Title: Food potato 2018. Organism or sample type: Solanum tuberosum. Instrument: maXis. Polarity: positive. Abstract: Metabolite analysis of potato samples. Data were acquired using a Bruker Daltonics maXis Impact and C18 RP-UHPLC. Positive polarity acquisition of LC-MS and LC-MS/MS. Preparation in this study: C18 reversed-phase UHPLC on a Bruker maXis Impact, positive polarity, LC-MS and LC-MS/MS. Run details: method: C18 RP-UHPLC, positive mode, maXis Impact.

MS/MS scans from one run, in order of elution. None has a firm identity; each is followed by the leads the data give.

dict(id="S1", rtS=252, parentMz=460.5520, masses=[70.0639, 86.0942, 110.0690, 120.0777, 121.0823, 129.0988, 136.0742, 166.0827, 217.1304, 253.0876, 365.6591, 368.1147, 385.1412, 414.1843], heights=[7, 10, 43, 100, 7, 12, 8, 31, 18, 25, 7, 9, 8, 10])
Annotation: Fragments with one fitting formula: 86.0942 C5H12N+, 70.0639 C4H8N+.

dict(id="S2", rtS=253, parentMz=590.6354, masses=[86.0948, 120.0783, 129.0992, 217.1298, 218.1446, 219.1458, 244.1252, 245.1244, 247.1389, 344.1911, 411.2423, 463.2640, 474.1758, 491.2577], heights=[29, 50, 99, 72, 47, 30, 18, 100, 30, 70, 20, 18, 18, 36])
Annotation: Fragments with one fitting formula: 86.0948 C5H12N+.

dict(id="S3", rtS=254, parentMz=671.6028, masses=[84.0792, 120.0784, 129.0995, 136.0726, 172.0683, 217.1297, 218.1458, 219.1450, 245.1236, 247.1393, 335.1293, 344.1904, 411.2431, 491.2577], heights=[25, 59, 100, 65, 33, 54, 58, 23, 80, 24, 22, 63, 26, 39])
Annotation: Fragments with one fitting formula: 84.0792 C5H10N+.

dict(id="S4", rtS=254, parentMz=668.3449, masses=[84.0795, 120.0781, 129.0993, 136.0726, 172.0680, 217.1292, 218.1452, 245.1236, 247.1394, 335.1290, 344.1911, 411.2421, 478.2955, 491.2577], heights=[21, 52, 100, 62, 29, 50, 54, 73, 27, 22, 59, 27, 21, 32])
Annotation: Fragments with one fitting formula: 84.0795 C5H10N+.

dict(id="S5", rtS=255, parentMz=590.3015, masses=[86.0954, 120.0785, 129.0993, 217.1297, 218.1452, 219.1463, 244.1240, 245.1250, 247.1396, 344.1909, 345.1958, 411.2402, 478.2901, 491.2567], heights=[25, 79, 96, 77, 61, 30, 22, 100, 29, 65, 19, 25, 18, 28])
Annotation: Fragments with one fitting formula: 86.0954 C5H12N+.

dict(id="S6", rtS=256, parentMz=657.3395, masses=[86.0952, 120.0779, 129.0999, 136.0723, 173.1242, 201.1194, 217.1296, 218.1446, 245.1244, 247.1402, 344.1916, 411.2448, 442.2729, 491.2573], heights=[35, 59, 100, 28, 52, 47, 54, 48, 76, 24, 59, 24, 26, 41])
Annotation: Fragments with one fitting formula: 86.0952 C5H12N+.

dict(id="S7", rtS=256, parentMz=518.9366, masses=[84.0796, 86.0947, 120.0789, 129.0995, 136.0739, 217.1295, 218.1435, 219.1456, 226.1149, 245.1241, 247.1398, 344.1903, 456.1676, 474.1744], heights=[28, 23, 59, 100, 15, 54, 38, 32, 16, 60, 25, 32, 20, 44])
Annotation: Fragments with one fitting formula: 86.0947 C5H12N+, 84.0796 C5H10N+.

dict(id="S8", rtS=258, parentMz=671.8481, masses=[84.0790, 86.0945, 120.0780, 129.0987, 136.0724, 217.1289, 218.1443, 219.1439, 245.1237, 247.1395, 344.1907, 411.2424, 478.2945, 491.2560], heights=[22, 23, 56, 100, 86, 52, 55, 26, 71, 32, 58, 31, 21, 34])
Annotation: Fragments with one fitting formula: 86.0945 C5H12N+, 84.0790 C5H10N+.

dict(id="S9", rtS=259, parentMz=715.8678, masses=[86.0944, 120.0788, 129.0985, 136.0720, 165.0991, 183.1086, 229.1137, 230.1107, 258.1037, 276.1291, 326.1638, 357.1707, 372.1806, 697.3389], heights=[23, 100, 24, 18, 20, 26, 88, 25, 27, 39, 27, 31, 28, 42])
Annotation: Fragments with one fitting formula: 86.0944 C5H12N+.

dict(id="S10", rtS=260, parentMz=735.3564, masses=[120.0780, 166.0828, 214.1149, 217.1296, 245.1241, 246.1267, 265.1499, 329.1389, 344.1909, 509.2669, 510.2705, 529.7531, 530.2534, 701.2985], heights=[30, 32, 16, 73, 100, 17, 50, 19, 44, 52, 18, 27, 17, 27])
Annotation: Not annotated.

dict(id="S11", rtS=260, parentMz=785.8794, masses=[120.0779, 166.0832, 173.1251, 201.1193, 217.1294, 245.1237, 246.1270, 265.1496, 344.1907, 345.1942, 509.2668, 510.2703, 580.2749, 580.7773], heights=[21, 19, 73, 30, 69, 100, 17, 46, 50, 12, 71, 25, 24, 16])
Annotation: No confident match or formula.

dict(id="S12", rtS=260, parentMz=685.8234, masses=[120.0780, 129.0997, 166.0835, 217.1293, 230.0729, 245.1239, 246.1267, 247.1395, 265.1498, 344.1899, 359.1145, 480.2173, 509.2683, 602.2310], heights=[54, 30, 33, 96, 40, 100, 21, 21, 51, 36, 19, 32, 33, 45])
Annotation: No annotation.

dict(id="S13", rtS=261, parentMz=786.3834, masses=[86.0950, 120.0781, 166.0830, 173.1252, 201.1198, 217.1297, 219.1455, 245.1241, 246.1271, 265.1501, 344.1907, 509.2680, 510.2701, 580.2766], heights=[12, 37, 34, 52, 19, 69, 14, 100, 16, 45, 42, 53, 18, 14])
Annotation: Fragments with one fitting formula: 86.0950 C5H12N+.

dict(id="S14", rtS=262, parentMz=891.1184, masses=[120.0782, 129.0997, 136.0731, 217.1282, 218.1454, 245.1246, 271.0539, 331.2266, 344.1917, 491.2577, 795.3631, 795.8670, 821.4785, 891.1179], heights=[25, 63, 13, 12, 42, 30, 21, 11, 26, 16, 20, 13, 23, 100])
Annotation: Unknown.

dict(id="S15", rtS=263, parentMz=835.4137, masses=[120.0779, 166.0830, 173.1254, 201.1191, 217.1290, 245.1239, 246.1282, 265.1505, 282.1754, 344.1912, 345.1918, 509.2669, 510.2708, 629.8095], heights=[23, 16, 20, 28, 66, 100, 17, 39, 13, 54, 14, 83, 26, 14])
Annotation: No confident match or formula.

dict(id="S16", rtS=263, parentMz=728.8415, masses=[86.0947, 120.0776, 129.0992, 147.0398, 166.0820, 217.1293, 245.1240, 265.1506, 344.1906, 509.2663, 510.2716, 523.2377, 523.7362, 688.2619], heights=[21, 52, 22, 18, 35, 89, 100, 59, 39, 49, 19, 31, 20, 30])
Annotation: Fragments with one fitting formula: 86.0947 C5H12N+.

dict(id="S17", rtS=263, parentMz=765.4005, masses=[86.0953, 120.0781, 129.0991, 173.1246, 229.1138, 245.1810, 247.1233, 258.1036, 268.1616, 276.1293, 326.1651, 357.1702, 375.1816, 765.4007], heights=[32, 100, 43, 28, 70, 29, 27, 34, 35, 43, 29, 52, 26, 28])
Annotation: Fragments with one fitting formula: 86.0953 C5H12N+.

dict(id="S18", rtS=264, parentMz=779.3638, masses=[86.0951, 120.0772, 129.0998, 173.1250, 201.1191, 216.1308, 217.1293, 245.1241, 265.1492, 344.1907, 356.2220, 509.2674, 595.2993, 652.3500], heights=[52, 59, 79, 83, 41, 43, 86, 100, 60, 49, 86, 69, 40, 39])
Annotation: Fragments with one fitting formula: 86.0951 C5H12N+.

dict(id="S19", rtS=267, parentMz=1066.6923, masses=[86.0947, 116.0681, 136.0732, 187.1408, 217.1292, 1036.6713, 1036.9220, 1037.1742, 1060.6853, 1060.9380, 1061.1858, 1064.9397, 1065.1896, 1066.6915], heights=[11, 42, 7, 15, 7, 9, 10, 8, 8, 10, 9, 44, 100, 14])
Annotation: Fragments with one fitting formula: 116.0681 C5H10NO2+, 86.0947 C5H12N+.

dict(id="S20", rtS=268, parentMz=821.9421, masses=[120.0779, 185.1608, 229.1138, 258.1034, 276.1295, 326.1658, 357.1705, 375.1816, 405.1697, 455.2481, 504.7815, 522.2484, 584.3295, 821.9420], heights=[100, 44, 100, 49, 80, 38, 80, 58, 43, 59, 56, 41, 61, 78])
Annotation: Unknown.

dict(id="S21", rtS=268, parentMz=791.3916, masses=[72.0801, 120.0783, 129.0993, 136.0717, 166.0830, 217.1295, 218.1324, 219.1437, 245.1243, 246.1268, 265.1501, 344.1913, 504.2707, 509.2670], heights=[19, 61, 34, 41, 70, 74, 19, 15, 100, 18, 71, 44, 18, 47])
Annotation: Fragments with one fitting formula: 72.0801 C4H10N+.

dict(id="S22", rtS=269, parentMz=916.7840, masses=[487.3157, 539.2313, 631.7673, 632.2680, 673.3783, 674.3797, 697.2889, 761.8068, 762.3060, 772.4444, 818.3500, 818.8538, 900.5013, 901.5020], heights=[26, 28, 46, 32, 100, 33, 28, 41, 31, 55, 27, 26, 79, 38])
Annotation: Unassigned.

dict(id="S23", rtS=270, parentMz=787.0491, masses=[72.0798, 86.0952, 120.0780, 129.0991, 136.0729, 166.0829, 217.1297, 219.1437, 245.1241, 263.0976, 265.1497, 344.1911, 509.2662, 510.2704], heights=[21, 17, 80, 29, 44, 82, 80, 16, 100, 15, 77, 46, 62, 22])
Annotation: Fragments with one fitting formula: 86.0952 C5H12N+, 72.0798 C4H10N+.

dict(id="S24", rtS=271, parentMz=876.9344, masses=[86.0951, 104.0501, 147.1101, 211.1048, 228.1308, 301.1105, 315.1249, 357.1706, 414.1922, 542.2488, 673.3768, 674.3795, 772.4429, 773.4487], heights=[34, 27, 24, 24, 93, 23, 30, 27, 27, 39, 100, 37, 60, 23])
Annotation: Fragments with one fitting formula: 147.1101 C6H15N2O2+, 86.0951 C5H12N+.

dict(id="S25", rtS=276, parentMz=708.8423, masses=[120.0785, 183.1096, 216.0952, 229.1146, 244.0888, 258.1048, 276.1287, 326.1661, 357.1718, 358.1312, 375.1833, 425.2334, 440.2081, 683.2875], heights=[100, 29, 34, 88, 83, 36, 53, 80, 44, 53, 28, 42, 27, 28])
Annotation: Unassigned.

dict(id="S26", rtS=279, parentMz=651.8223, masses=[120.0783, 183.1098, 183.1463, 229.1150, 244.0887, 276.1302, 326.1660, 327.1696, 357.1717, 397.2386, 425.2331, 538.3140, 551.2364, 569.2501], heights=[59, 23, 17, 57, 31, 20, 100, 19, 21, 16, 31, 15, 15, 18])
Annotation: Unassigned.

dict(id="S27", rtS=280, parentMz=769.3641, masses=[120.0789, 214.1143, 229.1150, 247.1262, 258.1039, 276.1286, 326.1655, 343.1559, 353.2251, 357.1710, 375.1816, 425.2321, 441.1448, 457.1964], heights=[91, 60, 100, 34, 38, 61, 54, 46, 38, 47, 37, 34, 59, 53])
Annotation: Not annotated.

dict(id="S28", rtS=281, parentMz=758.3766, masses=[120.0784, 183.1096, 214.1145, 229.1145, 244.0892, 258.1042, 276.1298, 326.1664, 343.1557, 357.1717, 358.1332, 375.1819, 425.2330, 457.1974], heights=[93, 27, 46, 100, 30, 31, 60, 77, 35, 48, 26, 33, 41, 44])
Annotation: Not annotated.

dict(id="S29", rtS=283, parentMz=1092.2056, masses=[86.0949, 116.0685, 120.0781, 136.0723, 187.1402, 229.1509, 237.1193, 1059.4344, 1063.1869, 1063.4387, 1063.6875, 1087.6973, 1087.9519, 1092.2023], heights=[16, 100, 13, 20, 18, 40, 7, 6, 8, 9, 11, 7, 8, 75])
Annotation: Fragments with one fitting formula: 116.0685 C5H10NO2+, 86.0949 C5H12N+.
